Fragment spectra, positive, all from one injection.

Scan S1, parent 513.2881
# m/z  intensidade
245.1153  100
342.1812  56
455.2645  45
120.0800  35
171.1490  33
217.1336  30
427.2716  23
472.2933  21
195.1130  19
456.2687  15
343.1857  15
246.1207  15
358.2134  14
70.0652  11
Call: Low-mass fragments fit 171.1490 C9H19N2O+, 120.0800 C8H10N+, 70.0652 C4H8N+. No formula scored well. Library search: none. Retention time: 258 s.

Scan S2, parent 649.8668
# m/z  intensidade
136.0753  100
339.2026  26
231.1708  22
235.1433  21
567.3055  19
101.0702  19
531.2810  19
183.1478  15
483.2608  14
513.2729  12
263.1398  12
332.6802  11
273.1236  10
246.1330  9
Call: Low-mass fragments fit 136.0753 C8H10NO+, 101.0702 C4H9N2O+. No formula scored well. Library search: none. Retention time: 259 s.

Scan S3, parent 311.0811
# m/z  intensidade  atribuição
156.0763  100  C6H10N3O2+ (piece *Nc1cc(OC)nc(OC)n1)
108.0436  37  C6H6NO+
156.0110  33  C6H6NO2S+ (piece *S(=O)(=O)c1ccc(N)cc1)
311.0801  14  C12H15N4O4S+ (precursor)
245.1033  11  C12H13N4O2+ loss of H2O2S
154.0600  10  C6H8N3O2+ (piece *Nc1cc(OC)nc(OC)n1)
92.0491  9  C6H6N+ (piece *c1ccc(N)cc1)
218.0225  8  C6H8N3O4S+ (piece *S(=O)(=O)Nc1cc(OC)nc(OC)n1)
173.0572  8
155.0681  7
157.0793  7
230.0799  5
127.0493  5  C5H7N2O2+ loss of C7H8N2O2S
141.0536  4  C7H9O3+ loss of C5H6N4OS
Call: [M+H]+ of C12H14N4O4S, probably Sulfadimethoxine, COc1cc(NS(=O)(=O)c2ccc(N)cc2)nc(OC)n1. Retention time: 261 s.
Candidates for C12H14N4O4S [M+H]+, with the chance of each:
Sulfadimethoxine, COc1cc(NS(=O)(=O)c2ccc(N)cc2)nc(OC)n1: 79%
sulphamoprine, COc1cc(OC)nc(NS(=O)(=O)c2ccc(N)cc2)n1: 9%
Sulfadoxine, COc1ncnc(NS(=O)(=O)c2ccc(N)cc2)c1OC: 5%
none of these: 7%

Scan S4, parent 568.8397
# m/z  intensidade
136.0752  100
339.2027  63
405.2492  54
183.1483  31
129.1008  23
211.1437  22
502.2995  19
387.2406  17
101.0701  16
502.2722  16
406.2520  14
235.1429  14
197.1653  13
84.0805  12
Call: Low-mass fragments fit 136.0752 C8H10NO+, 101.0701 C4H9N2O+, 84.0805 C5H10N+. No formula scored well. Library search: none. Retention time: 262 s.

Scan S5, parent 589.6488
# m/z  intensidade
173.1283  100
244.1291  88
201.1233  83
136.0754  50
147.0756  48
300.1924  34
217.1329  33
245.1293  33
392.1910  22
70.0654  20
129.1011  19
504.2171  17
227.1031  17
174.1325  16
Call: Low-mass fragments fit 147.0756 C5H11N2O3+, 136.0754 C8H10NO+, 70.0654 C4H8N+. No formula scored well. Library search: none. Retention time: 262 s.

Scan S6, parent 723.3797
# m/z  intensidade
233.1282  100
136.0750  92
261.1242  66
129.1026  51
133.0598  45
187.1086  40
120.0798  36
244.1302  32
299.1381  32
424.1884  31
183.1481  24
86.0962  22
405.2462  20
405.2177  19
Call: Low-mass fragments fit 120.0798 C8H10N+, 86.0962 C5H12N+. No formula scored well. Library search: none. Retention time: 263 s.

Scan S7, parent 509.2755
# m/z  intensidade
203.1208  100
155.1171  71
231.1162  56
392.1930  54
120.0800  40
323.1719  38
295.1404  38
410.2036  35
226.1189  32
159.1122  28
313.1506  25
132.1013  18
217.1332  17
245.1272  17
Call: Low-mass fragments fit 120.0800 C8H10N+. No formula scored well. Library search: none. Retention time: 263 s.

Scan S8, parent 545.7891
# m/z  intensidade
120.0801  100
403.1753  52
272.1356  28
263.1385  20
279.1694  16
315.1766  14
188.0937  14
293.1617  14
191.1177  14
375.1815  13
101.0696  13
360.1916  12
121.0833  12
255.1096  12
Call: Low-mass fragments fit 120.0801 C8H10N+, 101.0696 C4H9N2O+. No formula scored well. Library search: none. Retention time: 264 s.

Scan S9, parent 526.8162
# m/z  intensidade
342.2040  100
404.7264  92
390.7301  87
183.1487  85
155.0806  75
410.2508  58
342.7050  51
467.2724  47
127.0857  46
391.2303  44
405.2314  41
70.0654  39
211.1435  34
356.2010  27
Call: Low-mass fragments fit 70.0654 C4H8N+. No formula scored well. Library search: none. Retention time: 264 s.

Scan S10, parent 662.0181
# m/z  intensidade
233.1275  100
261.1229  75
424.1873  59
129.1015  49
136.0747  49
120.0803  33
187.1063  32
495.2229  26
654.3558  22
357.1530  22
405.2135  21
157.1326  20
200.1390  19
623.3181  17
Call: Low-mass fragments fit 120.0803 C8H10N+. No formula scored well. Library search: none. Retention time: 265 s.

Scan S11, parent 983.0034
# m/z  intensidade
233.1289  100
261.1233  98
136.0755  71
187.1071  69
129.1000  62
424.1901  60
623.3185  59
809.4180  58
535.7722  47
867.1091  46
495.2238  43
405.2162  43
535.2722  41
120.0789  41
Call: Low-mass fragments fit 136.0755 C8H10NO+. No formula scored well. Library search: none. Retention time: 266 s.

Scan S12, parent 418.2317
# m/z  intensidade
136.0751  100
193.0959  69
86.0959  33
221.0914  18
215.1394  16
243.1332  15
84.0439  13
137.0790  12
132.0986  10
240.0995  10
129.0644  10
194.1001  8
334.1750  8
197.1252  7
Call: Low-mass fragments fit 129.0644 C5H9N2O2+, 86.0959 C5H12N+, 84.0439 C4H6NO+. No formula scored well. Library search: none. Retention time: 267 s.

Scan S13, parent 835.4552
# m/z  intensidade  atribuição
704.3599  100
334.1753  96
371.1917  78
221.0918  70  C11H13N2O3+
463.2195  67
243.1337  63
591.2776  60
835.4583  49  C39H63N8O12+ (precursor)
193.0963  49  C10H13N2O2+
258.1087  47  C11H12N7O+
341.1834  45
705.3650  45
373.2465  43  C22H33N2O3+
240.0986  35  C11H10N7+
Call: C39H63N8O12+; most likely C39H62N8O12 as [M+H]+. No structure assigned. Likely class: Carboxylic acids and derivatives. Retention time: 267 s.

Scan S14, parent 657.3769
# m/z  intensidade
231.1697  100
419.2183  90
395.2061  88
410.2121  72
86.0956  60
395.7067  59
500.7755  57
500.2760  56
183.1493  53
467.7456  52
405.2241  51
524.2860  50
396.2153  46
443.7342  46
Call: Low-mass fragments fit 86.0956 C5H12N+. No formula scored well. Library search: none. Retention time: 270 s.

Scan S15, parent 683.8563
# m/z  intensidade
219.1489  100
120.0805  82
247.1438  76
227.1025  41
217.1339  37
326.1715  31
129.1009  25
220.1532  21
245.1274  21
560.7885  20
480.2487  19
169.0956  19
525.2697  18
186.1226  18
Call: Low-mass fragments fit 120.0805 C8H10N+. No formula scored well. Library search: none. Retention time: 270 s.

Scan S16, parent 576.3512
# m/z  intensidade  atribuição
404.7277  100
405.2292  51
390.7303  50
342.2037  34
231.1705  33  C11H23N2O3+
391.2313  28  C20H31N4O4+ loss of C8H15N3O2
183.1493  28  C10H19N2O+
447.2730  24
155.0813  20  C7H11N2O2+
86.0958  20  C5H12N+
461.2699  19  C22H35N7O4+•
410.2520  19
356.2007  16
211.1438  16  C11H19N2O2+
Call: Tentative composition C28H46N7O6+. This spectrum alone may not be enough to confirm it. Retention time: 271 s.

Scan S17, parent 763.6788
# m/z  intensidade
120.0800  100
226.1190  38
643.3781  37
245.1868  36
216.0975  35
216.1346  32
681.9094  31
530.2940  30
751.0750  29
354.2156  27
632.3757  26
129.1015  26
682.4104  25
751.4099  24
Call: Low-mass fragments fit 120.0800 C8H10N+. No formula scored well. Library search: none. Retention time: 272 s.

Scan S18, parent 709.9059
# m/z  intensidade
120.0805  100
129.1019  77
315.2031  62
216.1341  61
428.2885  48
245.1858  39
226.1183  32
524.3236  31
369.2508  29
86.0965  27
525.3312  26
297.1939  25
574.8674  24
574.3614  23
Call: Low-mass fragments fit 129.1019 C6H13N2O+, 120.0805 C8H10N+, 86.0965 C5H12N+. No formula scored well. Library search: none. Retention time: 272 s.

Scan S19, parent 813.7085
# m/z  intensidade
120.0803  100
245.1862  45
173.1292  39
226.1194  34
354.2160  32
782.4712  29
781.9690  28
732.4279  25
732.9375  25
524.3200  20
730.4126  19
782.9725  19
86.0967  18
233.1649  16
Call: Low-mass fragments fit 120.0803 C8H10N+, 86.0967 C5H12N+. No formula scored well. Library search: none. Retention time: 275 s.

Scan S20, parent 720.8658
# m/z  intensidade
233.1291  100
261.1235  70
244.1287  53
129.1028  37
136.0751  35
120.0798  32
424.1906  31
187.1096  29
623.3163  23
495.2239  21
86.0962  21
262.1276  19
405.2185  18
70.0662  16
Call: Low-mass fragments fit 120.0798 C8H10N+, 86.0962 C5H12N+. No formula scored well. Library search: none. Retention time: 275 s.

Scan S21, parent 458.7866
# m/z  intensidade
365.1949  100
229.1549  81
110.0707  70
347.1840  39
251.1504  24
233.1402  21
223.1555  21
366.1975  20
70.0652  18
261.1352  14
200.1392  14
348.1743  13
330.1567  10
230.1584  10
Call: Low-mass fragments fit 70.0652 C4H8N+. No formula scored well. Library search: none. Retention time: 276 s.

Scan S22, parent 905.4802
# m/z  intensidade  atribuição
491.2517  100
735.3742  68
326.1714  41
905.4786  39  C46H65N8O11+ (precursor)
227.1029  38  C11H11N6+
492.2563  32
736.3768  30
217.1340  17
245.1286  17  C14H17N2O2+
570.2956  16
268.1654  15
471.2246  14
740.4020  12
473.2418  9
Call: [M+H]+ of C46H64N8O11; probably CC(NC(=O)C(N)C(C)C)C(=O)N1CCCC1C(=O)NC(Cc1ccccc1)C(=O)N1CCCC1C(=O)NC(CCC(=O)O)C(=O)NC(C(=O)NC(Cc1ccccc1)C(=O)O)C(C)C or a near isomer. Likely class: Carboxylic acids and derivatives. Retention time: 277 s.
Candidates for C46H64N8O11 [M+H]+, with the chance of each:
CC(NC(=O)C(N)C(C)C)C(=O)N1CCCC1C(=O)NC(Cc1ccccc1)C(=O)N1CCCC1C(=O)NC(CCC(=O)O)C(=O)NC(C(=O)NC(Cc1ccccc1)C(=O)O)C(C)C: 78%
none of these: 22%

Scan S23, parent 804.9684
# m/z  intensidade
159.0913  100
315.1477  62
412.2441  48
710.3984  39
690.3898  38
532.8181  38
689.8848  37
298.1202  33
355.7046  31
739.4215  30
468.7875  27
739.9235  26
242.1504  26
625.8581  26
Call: No formula scored well. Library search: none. Retention time: 278 s.

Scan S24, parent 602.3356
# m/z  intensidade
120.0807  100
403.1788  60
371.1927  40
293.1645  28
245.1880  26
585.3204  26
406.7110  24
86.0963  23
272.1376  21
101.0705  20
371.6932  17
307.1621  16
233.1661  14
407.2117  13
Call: Low-mass fragments fit 120.0807 C8H10N+, 101.0705 C4H9N2O+, 86.0963 C5H12N+. No formula scored well. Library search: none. Retention time: 281 s.

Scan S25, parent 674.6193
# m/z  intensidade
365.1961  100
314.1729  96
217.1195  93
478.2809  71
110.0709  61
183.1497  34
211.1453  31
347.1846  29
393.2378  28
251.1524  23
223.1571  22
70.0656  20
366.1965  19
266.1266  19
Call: Low-mass fragments fit 70.0656 C4H8N+. Formula candidates: C42H80N3O3+, score 0.32. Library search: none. Retention time: 282 s.

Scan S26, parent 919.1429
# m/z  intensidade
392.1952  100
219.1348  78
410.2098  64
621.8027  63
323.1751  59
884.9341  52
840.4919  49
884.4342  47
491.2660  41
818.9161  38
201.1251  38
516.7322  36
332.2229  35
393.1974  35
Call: No formula scored well. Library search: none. Retention time: 283 s.

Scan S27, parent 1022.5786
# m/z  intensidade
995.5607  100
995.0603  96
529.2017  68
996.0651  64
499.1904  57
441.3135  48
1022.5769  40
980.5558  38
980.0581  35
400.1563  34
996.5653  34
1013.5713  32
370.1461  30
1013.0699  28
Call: Losses from the precursor: HCN to 995.5607. No formula scored well. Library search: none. Retention time: 289 s.

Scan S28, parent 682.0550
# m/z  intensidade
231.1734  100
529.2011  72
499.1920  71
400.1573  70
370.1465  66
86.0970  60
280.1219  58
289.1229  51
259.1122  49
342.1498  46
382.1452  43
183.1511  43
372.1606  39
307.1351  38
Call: Low-mass fragments fit 86.0970 C5H12N+. No formula scored well. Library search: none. Retention time: 290 s.

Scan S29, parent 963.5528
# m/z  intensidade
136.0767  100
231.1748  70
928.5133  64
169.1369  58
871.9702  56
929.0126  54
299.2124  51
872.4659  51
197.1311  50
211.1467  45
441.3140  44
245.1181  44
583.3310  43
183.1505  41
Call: Losses from the precursor: H2O + NH3 to 928.5133. No formula scored well. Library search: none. Retention time: 309 s.

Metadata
Source given for the study: food metagenome
Instrument: maXis
Study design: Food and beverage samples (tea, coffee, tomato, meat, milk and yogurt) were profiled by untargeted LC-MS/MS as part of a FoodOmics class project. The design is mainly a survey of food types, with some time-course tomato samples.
Run details: method: C18 reversed-phase UHPLC, maXis Impact, positive mode; extract: ethanol; material: yogurt
Title: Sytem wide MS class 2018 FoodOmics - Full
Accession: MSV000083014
